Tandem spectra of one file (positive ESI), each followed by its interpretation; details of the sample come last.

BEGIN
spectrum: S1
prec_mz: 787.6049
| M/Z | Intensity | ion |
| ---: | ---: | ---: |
| 91.052 | 54 |  |
| 104.105 | 76 |  |
| 120.968 | 68 | C2H2O4P+ |
| 124.085 | 75 |  |
| 164.009 | 63 | C4H7NO4P+ |
| 167.978 | 53 |  |
| 184.074 | 999 |  |
| 184.987 | 58 |  |
| 185.044 | 100 |  |
| 185.079 | 91 |  |
| 214.217 | 48 | C13H28NO+ |
| 279.064 | 49 |  |
| 415.227 | 61 |  |
| 428.031 | 57 |  |
| 478.331 | 56 |  |
| 478.831 | 51 |  |
| 486.706 | 60 |  |
| 502.336 | 51 |  |
| 505.355 | 97 | C29H50N2O3P+ |
| 506.344 | 50 |  |
| 560.502 | 139 |  |
| 598.491 | 47 | C35H69NO4P+ |
| 627.541 | 57 |  |
| 645.522 | 55 |  |
| 649.520 | 86 |  |
| 690.647 | 50 |  |
| 697.345 | 51 |  |
| 719.556 | 47 |  |
| 724.515 | 80 |  |
| 747.499 | 74 |  |
| 783.572 | 48 |  |
| 783.693 | 67 |  |
| 784.574 | 51 |  |
| 785.511 | 57 |  |
| 785.588 | 146 |  |
| 787.603 | 84 | C47H84N2O5P+ (precursor) |
END
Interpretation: Ion formula probably C47H84N2O5P+. This scan alone may not settle the call. tR 12.6 min.

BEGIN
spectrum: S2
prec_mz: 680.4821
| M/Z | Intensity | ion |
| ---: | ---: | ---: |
| 103.076 | 86 |  |
| 135.014 | 67 |  |
| 151.045 | 74 |  |
| 156.933 | 71 |  |
| 226.953 | 71 |  |
| 270.972 | 80 |  |
| 275.200 | 77 |  |
| 283.281 | 73 |  |
| 326.276 | 76 |  |
| 344.373 | 82 |  |
| 369.353 | 76 | C27H45+ |
| 383.335 | 68 |  |
| 408.074 | 68 |  |
| 466.224 | 71 |  |
| 490.512 | 74 |  |
| 495.268 | 644 | C30H40O4P+ |
| 496.272 | 282 |  |
| 496.328 | 104 |  |
| 497.276 | 167 | C30H42O4P+ |
| 498.243 | 81 |  |
| 498.274 | 72 | C29H41NO4P+ |
| 505.193 | 68 |  |
| 551.332 | 999 |  |
| 551.911 | 67 |  |
| 552.331 | 335 |  |
| 607.392 | 993 | C38H56O4P+ loss of C4H11N |
| 608.398 | 341 |  |
| 609.401 | 69 |  |
| 609.505 | 85 |  |
| 613.492 | 82 |  |
| 625.609 | 73 |  |
| 663.460 | 701 |  |
| 663.542 | 97 |  |
| 664.462 | 280 |  |
| 664.556 | 81 |  |
| 678.414 | 150 |  |
END
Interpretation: Ion formula probably C42H67NO4P+. Likely class: Organic phosphoric acids and derivatives. This scan alone may not settle the call. tR 12.9 min.

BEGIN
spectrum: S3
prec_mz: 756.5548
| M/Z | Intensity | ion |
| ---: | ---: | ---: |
| 82.966 | 50 |  |
| 120.965 | 60 |  |
| 124.094 | 71 |  |
| 146.984 | 160 | C4H4O4P+ |
| 151.113 | 59 |  |
| 165.013 | 78 |  |
| 167.983 | 51 |  |
| 184.074 | 999 |  |
| 185.078 | 112 |  |
| 195.146 | 51 |  |
| 211.090 | 50 |  |
| 216.925 | 102 |  |
| 218.921 | 57 |  |
| 233.024 | 60 |  |
| 248.127 | 52 | C14H18NO3+ |
| 265.252 | 91 | C18H33O+ |
| 298.969 | 56 |  |
| 299.062 | 65 |  |
| 319.218 | 54 |  |
| 389.351 | 51 |  |
| 430.362 | 50 |  |
| 447.339 | 50 |  |
| 453.348 | 85 | C27H50O3P+ |
| 500.311 | 57 | C26H47NO6P+ |
| 542.562 | 50 | C38H72N+ |
| 573.486 | 138 | C37H65O4+ |
| 574.488 | 53 |  |
| 591.558 | 67 |  |
| 601.404 | 60 |  |
| 619.538 | 53 | C36H76O5P+ |
| 620.422 | 55 | C32H63NO8P+ |
| 631.528 | 67 | C40H71O5+ |
| 697.469 | 96 |  |
| 715.568 | 74 |  |
| 754.786 | 57 |  |
| 756.564 | 105 |  |
END
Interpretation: Likely the lipid PC 34:3 (C42H78NO8P, [M+H]+). tR 12.7 min.

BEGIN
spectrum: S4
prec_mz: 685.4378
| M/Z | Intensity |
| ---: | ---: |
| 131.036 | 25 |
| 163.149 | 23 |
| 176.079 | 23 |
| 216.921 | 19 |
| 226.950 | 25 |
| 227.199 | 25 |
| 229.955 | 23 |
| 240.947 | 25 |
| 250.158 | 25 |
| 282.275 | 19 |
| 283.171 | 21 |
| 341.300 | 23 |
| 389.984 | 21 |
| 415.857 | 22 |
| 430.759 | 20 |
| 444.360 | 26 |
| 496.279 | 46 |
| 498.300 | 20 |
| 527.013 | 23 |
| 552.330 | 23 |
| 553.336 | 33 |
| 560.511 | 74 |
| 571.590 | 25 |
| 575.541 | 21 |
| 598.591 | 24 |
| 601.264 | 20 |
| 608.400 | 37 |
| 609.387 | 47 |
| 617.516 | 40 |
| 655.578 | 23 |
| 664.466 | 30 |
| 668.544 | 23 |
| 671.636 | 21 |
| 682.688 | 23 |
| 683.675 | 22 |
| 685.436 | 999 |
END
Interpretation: Ion formula C42H63NaO4P+; adduct and structure open. Another ion of the same compound would help confirm this. tR 12.9 min.

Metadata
Organism listed for the study: Homo sapiens
Acquired on: maXis
Preparation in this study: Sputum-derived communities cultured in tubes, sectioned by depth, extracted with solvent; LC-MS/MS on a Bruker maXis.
Material: sputum culture section
Title: 3D WinCF Tubes
